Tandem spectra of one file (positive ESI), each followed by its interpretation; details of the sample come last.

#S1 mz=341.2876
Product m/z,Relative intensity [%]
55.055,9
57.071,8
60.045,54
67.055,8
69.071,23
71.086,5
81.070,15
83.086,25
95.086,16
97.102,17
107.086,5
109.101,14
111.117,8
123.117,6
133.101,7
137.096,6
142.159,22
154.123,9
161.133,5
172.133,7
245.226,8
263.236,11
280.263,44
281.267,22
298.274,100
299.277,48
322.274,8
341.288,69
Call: Neutral losses: C2H4O2 to 281.267. By mass alone: 142.159 C9H20N+, 137.096 C9H13O+, 133.101 C10H13+, 123.117 C9H15+, 111.117 C8H15+, 109.101 C8H13+, 107.086 C8H11+, 97.102 C7H13+, 95.086 C7H11+, 83.086 C6H11+, 81.070 C6H9+, 69.071 C5H9+, 67.055 C5H7+. Retention 436 s.

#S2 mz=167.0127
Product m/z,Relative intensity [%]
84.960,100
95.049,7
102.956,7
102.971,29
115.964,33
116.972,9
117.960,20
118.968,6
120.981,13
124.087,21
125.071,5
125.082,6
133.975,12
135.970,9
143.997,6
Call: Likely inorganic or metal-containing ion. (p = 0.80). Retention 457 s.

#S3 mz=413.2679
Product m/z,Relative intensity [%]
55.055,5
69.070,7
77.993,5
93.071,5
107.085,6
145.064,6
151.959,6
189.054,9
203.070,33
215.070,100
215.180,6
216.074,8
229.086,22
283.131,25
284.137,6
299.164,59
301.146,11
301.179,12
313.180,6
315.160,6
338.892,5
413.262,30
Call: Formula candidates: C26H37O4+ (60% of fragment height). Assuming C26H37O4+: assigned ions: 315.160 C19H23O4+, 313.180 C20H25O3+, 299.164 C19H23O3+, 229.086 C14H13O3+, 215.180 C16H23+, 215.070 C13H11O3+, 203.070 C12H11O3+, 189.054 C11H9O3+, 145.064 C10H9O+, 107.085 C8H11+, 93.071 C7H9+, 69.070 C5H9+, 55.055 C4H7+. Retention 436 s.

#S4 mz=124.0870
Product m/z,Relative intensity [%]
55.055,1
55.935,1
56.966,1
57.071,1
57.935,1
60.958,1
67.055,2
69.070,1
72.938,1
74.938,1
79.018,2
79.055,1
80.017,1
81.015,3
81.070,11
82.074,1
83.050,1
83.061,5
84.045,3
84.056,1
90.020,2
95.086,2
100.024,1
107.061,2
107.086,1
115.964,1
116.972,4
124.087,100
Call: The ion is C6H10N3+. Retention 446 s.

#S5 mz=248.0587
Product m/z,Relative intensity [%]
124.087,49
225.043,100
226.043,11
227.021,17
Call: Likely siloxane background ion. (p = 0.95). Retention 454 s.

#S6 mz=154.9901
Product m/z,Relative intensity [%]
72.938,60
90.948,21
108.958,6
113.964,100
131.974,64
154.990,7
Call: Likely inorganic or metal-containing ion. (p = 0.80). Retention 452 s.

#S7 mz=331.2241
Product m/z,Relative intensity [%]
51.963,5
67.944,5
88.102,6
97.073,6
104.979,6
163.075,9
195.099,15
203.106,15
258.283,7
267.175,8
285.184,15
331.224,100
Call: Ion formula probably C19H32NaO3+. Another ion of the same compound would help confirm this. Retention 452 s.

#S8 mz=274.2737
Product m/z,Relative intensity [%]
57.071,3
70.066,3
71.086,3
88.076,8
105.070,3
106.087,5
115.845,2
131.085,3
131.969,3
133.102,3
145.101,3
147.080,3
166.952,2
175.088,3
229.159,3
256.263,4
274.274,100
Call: The ion is C16H36NO2+. Retention 436 s.

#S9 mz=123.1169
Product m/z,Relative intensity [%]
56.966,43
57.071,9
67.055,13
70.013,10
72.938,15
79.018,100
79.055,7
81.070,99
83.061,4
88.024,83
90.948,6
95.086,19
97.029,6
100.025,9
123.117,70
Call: The ion is C9H15+. Some main peaks are unassigned, so the spectrum may be mixed. Retention 447 s.

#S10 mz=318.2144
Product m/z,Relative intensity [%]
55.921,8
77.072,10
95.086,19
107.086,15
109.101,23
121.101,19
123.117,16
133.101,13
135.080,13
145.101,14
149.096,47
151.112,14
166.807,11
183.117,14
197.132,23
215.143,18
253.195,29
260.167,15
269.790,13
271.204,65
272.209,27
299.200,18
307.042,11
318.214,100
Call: Ion formula probably C20H29O3+. The selected precursor is its M+1 isotope peak. (p = 0.80). Retention 442 s.

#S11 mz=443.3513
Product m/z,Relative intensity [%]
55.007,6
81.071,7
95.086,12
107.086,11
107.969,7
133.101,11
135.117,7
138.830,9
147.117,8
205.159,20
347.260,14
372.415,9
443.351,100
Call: Ion formula probably C29H47O3+. (p = 0.82). Retention 438 s.
Fragment ions: 81.071 C6H9+; 95.086 C7H11+; 107.086 C8H11+; 133.101 C10H13+; 135.117 C10H15+; 147.117 C11H15+; 205.159 C14H21O+; 347.260 C22H35O3+ loss of C7H12; 443.351 precursor
Ranked candidates: CC(=O)OCC(C)C(=O)CCC(C)C1CCC2C3CC=C4CCCCC4(C)C3CCC12C as [M+H]+ 0.11; CC(=O)OC1CC(=O)C2(C)C(=CCC3C2CCC2(C)C(C(C)CCCC(C)C)CCC32)C1 as [M+H]+ 0.04; Lexacalcitol, C=C1C(=CC=C2CCCC3(C)C2CCC3C(C)OCCCC(O)(CC)CC)CC(O)CC1O as [M+H-H2O]+ 0.04; something else 0.81

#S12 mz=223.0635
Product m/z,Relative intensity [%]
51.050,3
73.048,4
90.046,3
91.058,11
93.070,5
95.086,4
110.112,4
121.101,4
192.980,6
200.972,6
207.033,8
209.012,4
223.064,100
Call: Likely inorganic or metal-containing ion. A better scan would help confirm this. (p = 0.78). Retention 454 s.

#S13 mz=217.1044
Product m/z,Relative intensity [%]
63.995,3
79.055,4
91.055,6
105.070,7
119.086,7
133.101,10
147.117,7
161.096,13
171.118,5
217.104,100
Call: Likely inorganic or metal-containing ion. A better scan would help confirm this. (p = 0.71). Retention 428 s.

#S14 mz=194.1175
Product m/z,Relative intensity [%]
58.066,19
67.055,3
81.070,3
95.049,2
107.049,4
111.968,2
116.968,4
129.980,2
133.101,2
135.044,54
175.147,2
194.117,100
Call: Tentatively (4-carboxyphenyl)methyl-trimethylazanium, C[N+](C)(C)Cc1ccc(C(=O)O)cc1 (C11H16NO2, [M]+). (p = 0.57). Retention 453 s.
Fragment ions: 58.066 C3H8N+; 67.055 C5H7+; 81.070 C6H9+; 95.049 C6H7O+ loss of C5H9NO; 107.049 C7H7O+ loss of C4H9NO; 133.101 C10H13+ loss of CH3NO2; 135.044 C8H7O2+ loss of C3H9N; 194.117 precursor
Ranked candidates for C11H16NO2 [M]+: (4-carboxyphenyl)methyl-trimethylazanium, C[N+](C)(C)Cc1ccc(C(=O)O)cc1 0.57; (3-carboxyphenyl)methyl-trimethylazanium, C[N+](C)(C)Cc1cccc(C(=O)O)c1 0.06; something else 0.37

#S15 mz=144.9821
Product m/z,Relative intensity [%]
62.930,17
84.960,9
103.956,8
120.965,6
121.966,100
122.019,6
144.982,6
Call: Likely inorganic or metal-containing ion. (p = 0.80). Retention 454 s.

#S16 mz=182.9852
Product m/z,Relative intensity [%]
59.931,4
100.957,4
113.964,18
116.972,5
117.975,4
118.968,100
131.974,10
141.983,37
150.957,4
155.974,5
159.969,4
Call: Likely inorganic or metal-containing ion. (p = 0.80). Retention 455 s.

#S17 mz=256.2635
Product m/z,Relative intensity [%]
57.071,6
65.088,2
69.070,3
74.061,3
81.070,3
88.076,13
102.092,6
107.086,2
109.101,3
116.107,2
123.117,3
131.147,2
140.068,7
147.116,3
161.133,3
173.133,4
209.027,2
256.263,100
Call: [M+H]+ of C16H33NO; probably Palmitamide, CCCCCCCCCCCCCCCC(N)=O or a near isomer. (p = 0.86). Retention 455 s.
Fragment ions: 57.071 C4H9+; 69.070 C5H9+; 74.061 C3H8NO+; 81.070 C6H9+; 88.076 C4H10NO+; 102.092 C5H12NO+; 107.086 C8H11+; 109.101 C8H13+; 116.107 C6H14NO+; 123.117 C9H15+; 256.263 precursor
Ranked candidates for C16H33NO [M+H]+: Palmitamide, CCCCCCCCCCCCCCCC(N)=O 0.86; something else 0.14

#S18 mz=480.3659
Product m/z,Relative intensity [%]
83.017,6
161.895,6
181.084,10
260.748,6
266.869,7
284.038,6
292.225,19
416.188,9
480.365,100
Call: Ion formula probably C26H51NNaO5+. Retention 444 s.

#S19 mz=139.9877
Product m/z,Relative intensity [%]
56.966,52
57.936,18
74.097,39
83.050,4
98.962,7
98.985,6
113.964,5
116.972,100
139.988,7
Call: Likely inorganic or metal-containing ion. A better scan would help confirm this. (p = 0.78). Retention 434 s.

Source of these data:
MS platform: Q Exactive
Method: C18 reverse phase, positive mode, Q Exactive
Run type: blank
Project: ONR Primary - Stool and Plasma
